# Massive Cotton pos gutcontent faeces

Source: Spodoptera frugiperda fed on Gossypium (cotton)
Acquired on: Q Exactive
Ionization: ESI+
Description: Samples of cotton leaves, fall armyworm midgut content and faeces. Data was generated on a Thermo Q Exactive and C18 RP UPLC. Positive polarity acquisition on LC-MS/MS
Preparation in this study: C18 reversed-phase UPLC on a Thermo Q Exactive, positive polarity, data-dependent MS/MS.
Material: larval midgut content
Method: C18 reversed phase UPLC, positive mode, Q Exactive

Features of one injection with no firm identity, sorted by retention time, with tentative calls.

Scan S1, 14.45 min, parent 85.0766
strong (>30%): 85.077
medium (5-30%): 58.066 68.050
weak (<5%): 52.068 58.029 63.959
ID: Likely formula C4H8N2 ([M+H]+, ion C4H9N2+).
Fragment ions: 58.066 C3H8N+ loss of HCN; 68.050 C4H6N+ loss of NH3; 85.077 C4H9N2+ (precursor)

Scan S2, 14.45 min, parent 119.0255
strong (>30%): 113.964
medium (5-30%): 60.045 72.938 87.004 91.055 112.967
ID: Reads as inorganic or metal-containing ion.

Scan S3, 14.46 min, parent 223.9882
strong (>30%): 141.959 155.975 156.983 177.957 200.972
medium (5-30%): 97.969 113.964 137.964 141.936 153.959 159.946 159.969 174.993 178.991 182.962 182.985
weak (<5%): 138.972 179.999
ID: Reads as inorganic or metal-containing ion.

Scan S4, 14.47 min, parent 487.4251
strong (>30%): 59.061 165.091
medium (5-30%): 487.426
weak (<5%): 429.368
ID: Candidate ion formulas, none certain: C31H55N2O2+ (score 0.86, explains 75%). If right, neutral C31H54N2O2, [M+H]+. If C31H55N2O2+: fragment formulas: 165.091 C10H13O2+, 59.061 C2H7N2+. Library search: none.

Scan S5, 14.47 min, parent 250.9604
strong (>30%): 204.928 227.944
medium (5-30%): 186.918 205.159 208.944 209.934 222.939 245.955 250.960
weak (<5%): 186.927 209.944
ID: Reads as inorganic or metal-containing ion.

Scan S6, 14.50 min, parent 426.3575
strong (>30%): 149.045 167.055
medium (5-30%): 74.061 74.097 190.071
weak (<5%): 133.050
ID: Reads as siloxane background ion.

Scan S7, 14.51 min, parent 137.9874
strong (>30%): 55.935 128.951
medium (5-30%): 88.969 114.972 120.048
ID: Reads as inorganic or metal-containing ion.

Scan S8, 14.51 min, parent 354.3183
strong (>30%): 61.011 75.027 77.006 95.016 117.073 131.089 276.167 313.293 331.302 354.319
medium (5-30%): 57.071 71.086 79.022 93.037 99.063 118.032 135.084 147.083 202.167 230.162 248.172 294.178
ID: Low-mass fragments fit 71.086 C5H11+, 57.071 C4H9+. No formula scored well. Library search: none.

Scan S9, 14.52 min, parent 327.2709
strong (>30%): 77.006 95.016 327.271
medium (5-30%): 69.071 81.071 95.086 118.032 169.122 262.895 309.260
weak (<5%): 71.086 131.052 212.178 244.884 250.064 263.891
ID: Low-mass fragments fit 95.086 C7H11+, 81.071 C6H9+, 69.071 C5H9+. No formula scored well. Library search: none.

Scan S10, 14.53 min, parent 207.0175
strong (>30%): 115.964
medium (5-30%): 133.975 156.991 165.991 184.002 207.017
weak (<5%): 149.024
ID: Reads as inorganic or metal-containing ion.

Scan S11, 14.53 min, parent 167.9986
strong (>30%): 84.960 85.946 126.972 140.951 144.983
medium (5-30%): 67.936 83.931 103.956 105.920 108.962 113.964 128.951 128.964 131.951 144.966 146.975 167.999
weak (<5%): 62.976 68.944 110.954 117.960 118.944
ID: Reads as inorganic or metal-containing ion.

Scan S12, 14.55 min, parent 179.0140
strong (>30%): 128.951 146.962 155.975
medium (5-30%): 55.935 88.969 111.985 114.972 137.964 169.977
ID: Reads as inorganic or metal-containing ion.

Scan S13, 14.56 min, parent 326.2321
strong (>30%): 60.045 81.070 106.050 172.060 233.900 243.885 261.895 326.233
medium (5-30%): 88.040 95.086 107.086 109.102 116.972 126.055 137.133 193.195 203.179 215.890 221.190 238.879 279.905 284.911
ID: Likely formula C18H31NO4 ([M+H]+, ion C18H32NO4+).
Fragment ions: 60.045 C2H6NO+; 81.070 C6H9+; 88.040 C3H6NO2+; 95.086 C7H11+; 106.050 C3H8NO3+; 107.086 C8H11+; 109.102 C8H13+; 126.055 C6H8NO2+; 137.133 C10H17+ loss of C8H15NO4; 172.060 C7H10NO4+ loss of C11H22; 193.195 C14H25+ loss of C4H7NO4; 203.179 C15H23+ loss of C3H9NO4; 221.190 C15H25O+ loss of C3H7NO3; 326.233 C18H32NO4+ (precursor)

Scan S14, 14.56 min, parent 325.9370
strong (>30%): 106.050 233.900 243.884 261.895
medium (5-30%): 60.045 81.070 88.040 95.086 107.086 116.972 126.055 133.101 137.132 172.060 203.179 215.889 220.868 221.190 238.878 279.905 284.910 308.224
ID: Reads as inorganic or metal-containing ion. This scan alone may not settle the call.

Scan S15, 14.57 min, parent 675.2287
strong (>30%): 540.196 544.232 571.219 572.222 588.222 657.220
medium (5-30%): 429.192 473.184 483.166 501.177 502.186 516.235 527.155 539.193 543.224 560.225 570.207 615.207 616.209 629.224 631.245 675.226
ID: Precursor loses H2O to 657.220, CH2O2 to 629.224. No formula scored well. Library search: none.

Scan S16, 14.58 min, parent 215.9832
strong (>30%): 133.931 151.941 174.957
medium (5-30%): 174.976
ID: Reads as inorganic or metal-containing ion.

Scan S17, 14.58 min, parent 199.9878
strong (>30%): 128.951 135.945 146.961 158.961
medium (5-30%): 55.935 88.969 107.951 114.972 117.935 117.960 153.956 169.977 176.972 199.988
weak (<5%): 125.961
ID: Reads as inorganic or metal-containing ion.

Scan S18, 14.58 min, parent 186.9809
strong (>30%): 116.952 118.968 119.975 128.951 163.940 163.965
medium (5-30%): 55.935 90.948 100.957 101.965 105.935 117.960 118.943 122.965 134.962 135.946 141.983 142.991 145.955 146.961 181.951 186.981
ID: Reads as inorganic or metal-containing ion.

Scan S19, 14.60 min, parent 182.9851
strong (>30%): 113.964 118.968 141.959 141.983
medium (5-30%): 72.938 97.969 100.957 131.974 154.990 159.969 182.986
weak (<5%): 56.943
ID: Reads as iron adduct ion (FeC5H7N2O2+).

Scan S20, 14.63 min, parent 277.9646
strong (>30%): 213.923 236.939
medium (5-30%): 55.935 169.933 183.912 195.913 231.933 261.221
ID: Reads as inorganic or metal-containing ion.

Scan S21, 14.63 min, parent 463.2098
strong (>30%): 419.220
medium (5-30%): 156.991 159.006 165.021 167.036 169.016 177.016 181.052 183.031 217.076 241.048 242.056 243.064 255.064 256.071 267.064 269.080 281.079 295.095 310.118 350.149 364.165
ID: Precursor loses CO2 to 419.220. No formula scored well. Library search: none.

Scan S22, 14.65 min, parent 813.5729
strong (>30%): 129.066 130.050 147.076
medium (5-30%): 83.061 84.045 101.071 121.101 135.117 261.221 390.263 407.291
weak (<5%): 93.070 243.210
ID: Probably FA 18:3 amide of glutamine, C23H38N2O4, as [2M+H]+. Another ion of the same compound would help confirm this.
Fragment ions: 83.061 C4H7N2+; 84.045 C4H6NO+; 93.070 C7H9+; 101.071 C4H9N2O+; 121.101 C9H13+; 129.066 C5H9N2O2+; 130.050 C5H8NO3+; 135.117 C10H15+; 147.076 C5H11N2O3+; 261.221 C16H27N3+•; 407.291 C23H39N2O4+
